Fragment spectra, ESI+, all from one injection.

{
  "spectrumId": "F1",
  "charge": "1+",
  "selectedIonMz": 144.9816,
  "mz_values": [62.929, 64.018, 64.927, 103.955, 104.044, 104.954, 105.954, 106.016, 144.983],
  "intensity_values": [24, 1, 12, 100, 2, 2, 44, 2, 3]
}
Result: Likely inorganic or metal-containing ion. Eluted at 2223 s.

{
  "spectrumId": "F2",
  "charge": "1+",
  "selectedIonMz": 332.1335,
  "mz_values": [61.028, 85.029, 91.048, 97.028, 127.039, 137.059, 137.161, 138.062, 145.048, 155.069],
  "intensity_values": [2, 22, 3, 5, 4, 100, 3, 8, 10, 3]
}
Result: Likely formula C14H18O8 ([M+NH4]+, ion C14H22NO8+). Eluted at 1155 s.
Peaks:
- 85.029 C4H5O2+
- 97.028 C5H5O2+
- 127.039 C6H7O3+
- 137.059 C8H9O2+
- 145.048 C6H9O4+

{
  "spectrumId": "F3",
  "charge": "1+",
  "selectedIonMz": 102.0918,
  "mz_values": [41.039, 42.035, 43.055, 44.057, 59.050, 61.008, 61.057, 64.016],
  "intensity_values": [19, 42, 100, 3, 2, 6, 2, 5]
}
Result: Best ion formula, uncertain: C5H12NO+. Eluted at 1137 s.
Peaks:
- 41.039 C3H5+ loss of C2H7NO
- 42.035 C2H4N+ loss of C3H8O
- 43.055 C3H7+ loss of C2H5NO

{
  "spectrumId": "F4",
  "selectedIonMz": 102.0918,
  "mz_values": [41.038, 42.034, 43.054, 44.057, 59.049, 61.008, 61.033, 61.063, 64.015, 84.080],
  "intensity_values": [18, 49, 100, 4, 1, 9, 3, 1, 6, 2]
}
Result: Best ion formula, uncertain: C5H12NO+. Eluted at 1582 s.
Peaks:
- 41.038 C3H5+ loss of C2H7NO
- 42.034 C2H4N+ loss of C3H8O
- 43.054 C3H7+ loss of C2H5NO

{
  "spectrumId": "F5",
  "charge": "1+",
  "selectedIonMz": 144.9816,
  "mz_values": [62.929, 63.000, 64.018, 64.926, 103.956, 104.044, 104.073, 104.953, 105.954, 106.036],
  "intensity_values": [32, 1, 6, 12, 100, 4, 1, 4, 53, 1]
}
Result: Likely inorganic or metal-containing ion. Eluted at 2251 s.

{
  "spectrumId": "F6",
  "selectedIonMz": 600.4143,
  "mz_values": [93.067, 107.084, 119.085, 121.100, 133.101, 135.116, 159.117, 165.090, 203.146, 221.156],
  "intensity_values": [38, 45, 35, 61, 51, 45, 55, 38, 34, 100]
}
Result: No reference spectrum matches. Formula: undetermined. Small ions: 159.117 C12H15+, 135.116 C10H15+, 133.101 C10H13+, 121.100 C9H13+, 119.085 C9H11+. Eluted at 2161 s.

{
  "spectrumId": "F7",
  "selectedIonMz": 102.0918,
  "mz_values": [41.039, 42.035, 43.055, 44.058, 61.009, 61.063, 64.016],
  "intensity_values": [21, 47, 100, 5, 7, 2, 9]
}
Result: Best ion formula, uncertain: C5H12NO+. Eluted at 1715 s.
Peaks:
- 41.039 C3H5+ loss of C2H7NO
- 42.035 C2H4N+ loss of C3H8O
- 43.055 C3H7+ loss of C2H5NO

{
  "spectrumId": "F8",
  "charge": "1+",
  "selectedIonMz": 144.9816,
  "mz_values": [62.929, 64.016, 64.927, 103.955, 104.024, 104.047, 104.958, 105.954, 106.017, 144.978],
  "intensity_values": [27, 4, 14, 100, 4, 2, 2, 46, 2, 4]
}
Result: Likely inorganic or metal-containing ion. Eluted at 2393 s.

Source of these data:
Species: Fraxinus excelsior
Mass spectrometer: 6520 Q-TOF LC/MS (Agilent)
Material: leaf
Health: high susceptibility to ash dieback
Extract: 80% methanol
Genotype: tree genotype H
Project: MetaboLights MTBLS372 - GNPS Metabolomic profiling of Fraxinus excelsior genotypes tolerant or susceptible to ash dieback disease reveals changes in iridoid glycosides
Accession: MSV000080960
